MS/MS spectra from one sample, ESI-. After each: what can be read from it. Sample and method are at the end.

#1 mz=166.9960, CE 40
99.0088:100[C4H3O3- (loss of CHNaO2)] 71.0139:69[C3H3O2- (loss of C2HNaO3)]
Best ion formula, uncertain: C5H4NaO5-. Another ion of the same compound would help confirm this. Estimated probability 0.89. tR 56 s.

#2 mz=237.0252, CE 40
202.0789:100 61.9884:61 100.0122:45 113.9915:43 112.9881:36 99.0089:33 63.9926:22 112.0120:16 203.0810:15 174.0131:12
The ion is C7H9O9-. Another ion of the same compound would help confirm this. Much of the strong signal is not assigned to this ion. tR 57 s.

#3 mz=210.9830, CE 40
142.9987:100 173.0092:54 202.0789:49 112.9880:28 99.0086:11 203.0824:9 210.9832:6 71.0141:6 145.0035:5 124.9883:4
Best ion formula, uncertain: C6H6ClO6-. The selected precursor is its M+2 isotope peak. Estimated probability 0.74. tR 57 s.

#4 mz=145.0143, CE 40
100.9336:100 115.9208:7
The ion is C5H5O5-. Much of the strong signal is not assigned to this ion. The spectrum may be mixed. tR 57 s.

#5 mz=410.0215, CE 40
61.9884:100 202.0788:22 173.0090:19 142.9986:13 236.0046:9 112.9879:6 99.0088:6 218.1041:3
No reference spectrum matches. Tentative formulas, best first: C15H13N3O7PS- 0.14; C16H13ClN3O6S- 0.12. tR 58 s.

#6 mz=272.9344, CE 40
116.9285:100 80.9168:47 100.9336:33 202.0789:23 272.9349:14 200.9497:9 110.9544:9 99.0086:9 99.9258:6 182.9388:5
Reads as inorganic or metal-containing ion. Estimated probability 0.80. tR 59 s.

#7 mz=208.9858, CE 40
142.9987:100[C5H3O5- (loss of CH3ClO)] 173.0091:56[C6H5O6- (loss of HCl)] 202.0788:54 112.9880:32[C4HO4- (loss of C2H5ClO2)] 99.0088:14[C4H3O3-] 203.0826:9 59.0140:6[C2H3O2-] 208.9857:6[C6H6ClO6- (precursor)] 124.9882:4 71.0139:4[C3H3O2-]
Best ion formula, uncertain: C6H6ClO6-. Estimated probability 0.80. tR 60 s.

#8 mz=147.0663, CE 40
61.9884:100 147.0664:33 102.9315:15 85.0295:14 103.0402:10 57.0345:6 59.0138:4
The ion is C6H11O4-. Much of the strong signal is not assigned to this ion. The spectrum may be mixed. tR 61 s.

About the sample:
Instrument: Thermo Orbitrap Exploris 240
Run type: pooled QC
Sample: chromatography: HILIC; Acquity BEH (50 mm length × 2.1 mm i.d. 1.7 µm particle size); material: Plant; tissue factor: Pooled Sample; treatment factor: No Treatment
Project: Untargeted analysis of Gastrolobium bilobum
